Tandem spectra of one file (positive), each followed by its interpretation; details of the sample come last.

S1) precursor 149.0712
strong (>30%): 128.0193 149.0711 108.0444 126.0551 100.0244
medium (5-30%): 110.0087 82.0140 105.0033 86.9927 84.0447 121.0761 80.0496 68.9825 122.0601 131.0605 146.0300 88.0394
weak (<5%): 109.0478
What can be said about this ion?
Tentative composition C8H9N2O+. A better scan would help confirm this. Much of the strong signal is not assigned to this ion. RT = 2.6 min

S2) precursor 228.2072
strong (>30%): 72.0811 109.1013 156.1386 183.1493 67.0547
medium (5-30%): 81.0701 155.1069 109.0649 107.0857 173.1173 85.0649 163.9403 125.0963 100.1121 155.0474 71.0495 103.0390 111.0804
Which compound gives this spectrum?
Tentative composition C12H26N3O+. A better scan would help confirm this. RT = 2.7 min.
Annotated peaks: 67.0547: C5H7+; 71.0495: C4H7O+; 72.0811: C4H10N+; 81.0701: C6H9+; 85.0649: C5H9O+; 100.1121: C6H14N+; 107.0857: C8H11+; 109.0649: C7H9O+; 109.1013: C8H13+; 111.0804: C7H11O+; 125.0963: C8H13O+; 156.1386: C9H18NO+ (C3H8N2 lost); 183.1493: C10H19N2O+ (C2H7N lost)

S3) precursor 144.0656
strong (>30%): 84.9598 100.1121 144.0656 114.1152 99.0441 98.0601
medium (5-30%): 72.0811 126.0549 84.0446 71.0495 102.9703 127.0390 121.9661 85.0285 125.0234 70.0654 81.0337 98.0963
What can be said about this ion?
The ion is C6H10NO3+. Much of the strong signal is not assigned to this ion. RT = 2.7 min

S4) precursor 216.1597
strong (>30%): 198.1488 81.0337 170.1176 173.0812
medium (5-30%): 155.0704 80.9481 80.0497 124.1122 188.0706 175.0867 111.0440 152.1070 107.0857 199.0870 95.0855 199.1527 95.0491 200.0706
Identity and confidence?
Tentative composition C11H22NO3+. RT = 2.8 min.
Annotated peaks: 80.0497: C5H6N+; 81.0337: C5H5O+; 95.0491: C6H7O+; 95.0855: C7H11+; 107.0857: C8H11+; 111.0440: C6H7O2+; 124.1122: C8H14N+ (C3H8O3 lost); 152.1070: C9H14NO+ (C2H8O2 lost); 170.1176: C9H16NO2+ (C2H6O lost); 198.1488: C11H20NO2+ (H2O lost)

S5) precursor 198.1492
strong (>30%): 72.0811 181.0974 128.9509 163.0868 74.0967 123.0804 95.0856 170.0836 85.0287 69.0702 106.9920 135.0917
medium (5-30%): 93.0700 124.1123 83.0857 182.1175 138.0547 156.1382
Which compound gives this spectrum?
Tentative composition C11H20NO2+. RT = 2.8 min.
Structure candidates, most likely first: 0.20 Dihydroactinidiolide, CC1(C)CCCC2(C)OC(=O)C=C12 as [M+NH4]+; 0.03 4,4-dipropylpiperidine-2,6-dione, CCCC1(CCC)CC(=O)NC(=O)C1 as [M+H]+; 0.77 not listed
Annotated peaks: 69.0702: C5H9+; 72.0811: C4H10N+; 74.0967: C4H12N+; 83.0857: C6H11+; 85.0287: C4H5O2+; 93.0700: C7H9+; 95.0856: C7H11+; 123.0804: C8H11O+ (C3H9NO lost); 124.1123: C8H14N+ (C3H6O2 lost); 156.1382: C9H18NO+ (C2H2O lost); 182.1175: C10H16NO2+ (CH4 lost)

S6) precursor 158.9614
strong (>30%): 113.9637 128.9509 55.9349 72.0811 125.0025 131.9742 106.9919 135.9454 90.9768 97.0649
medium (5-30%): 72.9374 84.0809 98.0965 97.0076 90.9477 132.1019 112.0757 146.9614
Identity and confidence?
Reads as inorganic or metal-containing ion. RT = 2.8 min

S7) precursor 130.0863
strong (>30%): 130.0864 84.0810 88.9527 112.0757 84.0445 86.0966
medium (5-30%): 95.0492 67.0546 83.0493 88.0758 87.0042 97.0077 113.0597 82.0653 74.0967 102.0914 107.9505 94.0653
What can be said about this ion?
C6H12NO2+; most likely C6H11NO2 as [M+H]+. No structure assigned. RT = 2.8 min.
Annotated peaks: 67.0546: C5H7+ (CH5NO2 lost); 74.0967: C4H12N+ (C2O2 lost); 82.0653: C5H8N+ (CH4O2 lost); 83.0493: C5H7O+ (CH5NO lost); 84.0445: C4H6NO+ (C2H6O lost); 84.0810: C5H10N+ (CH2O2 lost); 86.0966: C5H12N+ (CO2 lost); 88.0758: C4H10NO+ (C2H2O lost); 94.0653: C6H8N+ (2 H2O lost); 95.0492: C6H7O+ (H2O + NH3 lost); 102.0914: C5H12NO+ (CO lost); 112.0757: C6H10NO+ (H2O lost); 113.0597: C6H9O2+ (NH3 lost); 130.0864: precursor

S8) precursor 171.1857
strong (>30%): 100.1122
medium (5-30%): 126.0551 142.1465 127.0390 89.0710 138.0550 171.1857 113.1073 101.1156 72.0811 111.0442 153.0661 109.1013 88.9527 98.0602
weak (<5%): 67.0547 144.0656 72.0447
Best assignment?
C10H23N2+; most likely C10H22N2 as [M+H]+. No structure assigned. RT = 2.8 min.
Annotated peaks: 67.0547: C5H7+; 72.0811: C4H10N+ (C6H13N lost); 100.1122: C6H14N+ (C4H9N lost); 113.1073: C6H13N2+ (C4H10 lost); 171.1857: precursor

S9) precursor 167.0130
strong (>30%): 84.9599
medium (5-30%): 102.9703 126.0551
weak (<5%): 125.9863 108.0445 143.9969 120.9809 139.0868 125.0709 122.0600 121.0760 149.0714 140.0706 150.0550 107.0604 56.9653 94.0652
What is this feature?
Likely calcium adduct ion: CaC5H7N2O2+. RT = 2.8 min

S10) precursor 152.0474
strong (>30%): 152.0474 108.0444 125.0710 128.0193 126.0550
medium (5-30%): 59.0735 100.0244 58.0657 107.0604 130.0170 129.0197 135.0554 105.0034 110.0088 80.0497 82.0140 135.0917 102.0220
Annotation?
Small ions: 108.0444 C6H6NO+, 80.0497 C5H6N+, 58.0657 C3H8N+. RT = 2.8 min

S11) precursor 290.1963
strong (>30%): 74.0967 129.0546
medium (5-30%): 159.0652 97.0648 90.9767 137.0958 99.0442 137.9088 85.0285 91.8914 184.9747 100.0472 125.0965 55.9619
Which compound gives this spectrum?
Tentative composition C14H28NO5+. A better scan would help confirm this. RT = 2.9 min.
Annotated peaks: 74.0967: C4H12N+; 85.0285: C4H5O2+; 97.0648: C6H9O+; 99.0442: C5H7O2+; 125.0965: C8H13O+; 129.0546: C6H9O3+; 137.0958: C9H13O+; 159.0652: C7H11O4+

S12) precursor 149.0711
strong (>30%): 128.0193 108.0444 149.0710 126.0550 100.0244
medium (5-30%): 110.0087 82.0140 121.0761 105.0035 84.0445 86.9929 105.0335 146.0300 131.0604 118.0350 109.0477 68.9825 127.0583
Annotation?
Tentative composition C8H9N2O+. A better scan would help confirm this. Much of the strong signal is not assigned to this ion. RT = 3.0 min

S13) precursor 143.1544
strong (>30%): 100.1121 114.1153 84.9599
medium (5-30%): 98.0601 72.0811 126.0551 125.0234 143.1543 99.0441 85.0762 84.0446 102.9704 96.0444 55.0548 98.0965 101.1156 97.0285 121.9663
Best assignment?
C8H19N2+; most likely C8H18N2 as [M+H]+. No structure assigned. RT = 3.0 min.
Annotated peaks: 55.0548: C4H7+ (C4H12N2 lost); 72.0811: C4H10N+ (C4H9N lost); 85.0762: C4H9N2+ (C4H10 lost); 98.0965: C6H12N+ (C2H7N lost); 100.1121: C6H14N+ (C2H5N lost); 143.1543: precursor

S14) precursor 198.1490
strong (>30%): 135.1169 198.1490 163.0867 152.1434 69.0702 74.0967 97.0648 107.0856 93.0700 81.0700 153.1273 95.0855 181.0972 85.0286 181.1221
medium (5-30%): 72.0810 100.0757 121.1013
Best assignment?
Tentative composition C11H20NO2+. RT = 3.1 min.
Annotated peaks: 69.0702: C5H9+; 72.0810: C4H10N+; 74.0967: C4H12N+; 81.0700: C6H9+; 85.0286: C4H5O2+; 93.0700: C7H9+; 95.0855: C7H11+; 97.0648: C6H9O+; 100.0757: C5H10NO+ (C6H10O lost); 107.0856: C8H11+ (C3H9NO2 lost); 121.1013: C9H13+ (C2H7NO2 lost); 135.1169: C10H15+ (CH5NO2 lost); 152.1434: C10H18N+ (CH2O2 lost); 153.1273: C10H17O+ (CH3NO lost); 181.1221: C11H17O2+ (NH3 lost); 198.1490: precursor

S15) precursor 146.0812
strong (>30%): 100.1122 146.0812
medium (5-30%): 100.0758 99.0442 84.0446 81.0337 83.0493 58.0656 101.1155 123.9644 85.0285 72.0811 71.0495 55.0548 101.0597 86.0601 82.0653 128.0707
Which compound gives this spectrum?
The ion is C6H12NO3+. RT = 3.1 min.
Structure candidates for C6H11NO3 [M+H]+, most likely first: 0.09 5-oxo-norleucine, CC(=O)CCC(N)C(=O)O; 0.03 6-amino-2-oxohexanoic acid, NCCCCC(=O)C(=O)O; 0.88 not listed
Annotated peaks: 55.0548: C4H7+ (C2H5NO3 lost); 58.0656: C3H8N+ (C3H4O3 lost); 71.0495: C4H7O+ (C2H5NO2 lost); 72.0811: C4H10N+ (C2H2O3 lost); 81.0337: C5H5O+ (CH7NO2 lost); 82.0653: C5H8N+ (CH2O2 + H2O lost); 83.0493: C5H7O+ (CH5NO2 lost); 84.0446: C4H6NO+ (C2H6O2 lost); 85.0285: C4H5O2+ (C2H7NO lost); 86.0601: C4H8NO+ (C2H4O2 lost); 99.0442: C5H7O2+ (CH5NO lost); 100.0758: C5H10NO+ (CH2O2 lost); 101.0597: C5H9O2+ (CH3NO lost); 128.0707: C6H10NO2+ (H2O lost); 146.0812: precursor

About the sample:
Sample origin: Homo sapiens
Mass spectrometer: Q Exactive
Material: human milk
Repository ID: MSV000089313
